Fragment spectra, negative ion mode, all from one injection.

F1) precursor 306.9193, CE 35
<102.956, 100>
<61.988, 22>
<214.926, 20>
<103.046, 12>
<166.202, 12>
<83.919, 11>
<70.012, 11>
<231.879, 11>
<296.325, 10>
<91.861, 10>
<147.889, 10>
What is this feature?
Reads as inorganic or metal-containing ion. Elutes at 7.8 min.

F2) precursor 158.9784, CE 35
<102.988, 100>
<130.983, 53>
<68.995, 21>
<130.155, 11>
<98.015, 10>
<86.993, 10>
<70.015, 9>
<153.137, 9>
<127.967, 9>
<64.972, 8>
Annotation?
Likely magnesium adduct ion: MgC3H3O6-. This scan alone may not settle the call. Elutes at 7.9 min.

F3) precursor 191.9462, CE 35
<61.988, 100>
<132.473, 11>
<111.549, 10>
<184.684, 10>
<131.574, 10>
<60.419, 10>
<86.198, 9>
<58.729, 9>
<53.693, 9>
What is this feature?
Reads as inorganic or metal-containing ion. This scan alone may not settle the call. Elutes at 7.9 min.

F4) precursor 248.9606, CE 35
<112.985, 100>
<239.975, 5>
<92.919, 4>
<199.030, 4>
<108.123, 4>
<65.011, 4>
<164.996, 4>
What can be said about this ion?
Reads as inorganic or metal-containing ion. Elutes at 7.9 min.

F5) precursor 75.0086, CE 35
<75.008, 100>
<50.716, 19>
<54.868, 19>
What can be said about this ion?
Best ion formula, uncertain: C2H3O3-. Possibly formed in the source. Elutes at 7.9 min.

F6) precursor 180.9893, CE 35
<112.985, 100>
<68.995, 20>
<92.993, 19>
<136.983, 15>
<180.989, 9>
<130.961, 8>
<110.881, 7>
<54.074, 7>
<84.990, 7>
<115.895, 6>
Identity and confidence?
Reads as inorganic or metal-containing ion. The spectrum may be mixed. Elutes at 7.9 min.

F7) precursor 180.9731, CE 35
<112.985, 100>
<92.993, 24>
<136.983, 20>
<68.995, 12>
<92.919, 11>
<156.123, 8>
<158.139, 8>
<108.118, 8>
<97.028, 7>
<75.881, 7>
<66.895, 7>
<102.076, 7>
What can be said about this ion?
Likely Trifluoroacetic acid, O=C(O)C(F)(F)F (C2HF3O2, [M-H+HCOONa]-). Another ion of the same compound would help confirm this. Elutes at 7.9 min.
Assigned peaks: 136.983 C2HF3NaO2- loss of CO2 | 112.985 C2F3O2- loss of CHNaO2 | 68.995 CF3- loss of C2HNaO4

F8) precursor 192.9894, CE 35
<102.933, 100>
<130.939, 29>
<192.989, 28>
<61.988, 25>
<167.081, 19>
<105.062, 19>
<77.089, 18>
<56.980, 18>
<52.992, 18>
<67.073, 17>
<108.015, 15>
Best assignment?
Reads as inorganic or metal-containing ion. This scan alone may not settle the call. Elutes at 7.9 min.

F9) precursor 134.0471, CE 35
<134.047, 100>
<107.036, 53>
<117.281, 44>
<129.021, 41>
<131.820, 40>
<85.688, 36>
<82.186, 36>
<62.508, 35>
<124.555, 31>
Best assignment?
Best ion formula, uncertain: C5H4N5-. This scan alone may not settle the call. Much of the strong signal is not assigned to this ion. Elutes at 7.9 min.

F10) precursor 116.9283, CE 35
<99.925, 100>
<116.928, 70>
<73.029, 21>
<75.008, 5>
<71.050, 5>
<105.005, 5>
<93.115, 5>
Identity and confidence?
Reads as inorganic or metal-containing ion. This scan alone may not settle the call. Elutes at 7.9 min.

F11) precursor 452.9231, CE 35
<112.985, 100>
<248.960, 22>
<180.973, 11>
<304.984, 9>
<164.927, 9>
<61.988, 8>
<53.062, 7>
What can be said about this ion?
Likely salt cluster ion: C7H7O14Na6-. Elutes at 8.0 min.

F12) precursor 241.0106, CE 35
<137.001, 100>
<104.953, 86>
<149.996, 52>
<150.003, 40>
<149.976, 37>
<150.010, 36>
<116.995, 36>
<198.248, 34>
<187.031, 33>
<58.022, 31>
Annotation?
The ion is C6H4F7O2-. This scan alone may not settle the call. Much of the strong signal is not assigned to this ion. Elutes at 8.0 min.

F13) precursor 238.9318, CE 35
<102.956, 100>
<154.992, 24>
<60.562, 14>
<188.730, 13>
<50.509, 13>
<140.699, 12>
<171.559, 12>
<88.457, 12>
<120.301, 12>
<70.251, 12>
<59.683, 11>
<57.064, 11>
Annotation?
Likely salt cluster ion: C3H3O6ClNa3-. This scan alone may not settle the call. Elutes at 8.0 min.

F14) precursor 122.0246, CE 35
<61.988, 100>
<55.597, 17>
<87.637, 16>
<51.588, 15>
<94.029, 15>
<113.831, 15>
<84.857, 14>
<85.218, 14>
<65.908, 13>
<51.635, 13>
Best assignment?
Best ion formula, uncertain: C6H4NO2-. This scan alone may not settle the call. Much of the strong signal is not assigned to this ion. Elutes at 8.0 min.

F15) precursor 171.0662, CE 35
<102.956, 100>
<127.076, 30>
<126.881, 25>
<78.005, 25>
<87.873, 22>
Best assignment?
Best ion formula, uncertain: C8H11O4-. Much of the strong signal is not assigned to this ion. The spectrum may be mixed. Elutes at 8.0 min.

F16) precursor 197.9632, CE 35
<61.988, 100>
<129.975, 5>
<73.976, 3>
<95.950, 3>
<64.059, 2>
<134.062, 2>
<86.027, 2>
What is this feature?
Candidate ion formulas, none certain: C4H5ClNO4S- (50% of fragment height). Elutes at 8.0 min.

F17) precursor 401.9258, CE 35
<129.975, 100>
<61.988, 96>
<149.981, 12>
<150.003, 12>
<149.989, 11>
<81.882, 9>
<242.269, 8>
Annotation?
Likely salt cluster ion: C5H5NO13Na5-. Elutes at 8.0 min.

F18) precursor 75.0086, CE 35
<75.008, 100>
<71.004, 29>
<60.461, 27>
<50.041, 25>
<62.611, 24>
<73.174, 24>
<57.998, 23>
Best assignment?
Best ion formula, uncertain: C2H3O3-. This scan alone may not settle the call. Much of the strong signal is not assigned to this ion. Elutes at 8.1 min.

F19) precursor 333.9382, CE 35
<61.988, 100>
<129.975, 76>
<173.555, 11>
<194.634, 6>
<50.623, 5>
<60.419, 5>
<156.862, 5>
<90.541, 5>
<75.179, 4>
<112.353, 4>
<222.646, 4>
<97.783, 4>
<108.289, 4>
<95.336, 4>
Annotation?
Likely salt cluster ion: C4NO7F6Na2-. This scan alone may not settle the call. Elutes at 8.1 min.

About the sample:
Source: Vibrio cholerae
Acquired on: Thermo Fusion Orbitrap
Sample metadata: method: rp neg; material: bacterial cells; strain: N16961 background; factor: mutanat; sample source: Bacterial origin
Dataset: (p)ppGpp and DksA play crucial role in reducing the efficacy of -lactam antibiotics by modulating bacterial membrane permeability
